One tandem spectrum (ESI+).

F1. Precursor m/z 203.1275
major, >20%: 55.0547 [C4H7+] / 57.0340 [C3H5O+] / 69.0701 [C5H9+] / 81.0699 [C6H9+] / 83.0856 [C6H11+] / 93.0698 [C7H9+] / 105.0697 [C8H9+ (C2H10O4 lost)] / 111.0804 [C7H11O+ (C3H8O3 lost)] / 119.0853 [C9H11+ (CH8O4 lost)] / 133.1010 / 143.0854 / 145.1010 / 147.1167 / 157.1012 / 159.1167 / 161.0961 / 161.1324 / 175.0751 / 175.1116 / 185.1321 / 203.1268 [C10H19O4+ precursor]
minor, <20%: 67.0546 [C5H7+] / 91.0541 [C7H7+] / 95.0488 [C6H7O+] / 95.0854 [C7H11+] / 107.0851 [C8H11+ (C2H8O4 lost)] / 147.0803 / 185.0965
Annotation: Tentative composition C10H19O4+. Observed at 4.2 min.

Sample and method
Source given for the study: environmental samples
MS platform: Q Exactive
Sample: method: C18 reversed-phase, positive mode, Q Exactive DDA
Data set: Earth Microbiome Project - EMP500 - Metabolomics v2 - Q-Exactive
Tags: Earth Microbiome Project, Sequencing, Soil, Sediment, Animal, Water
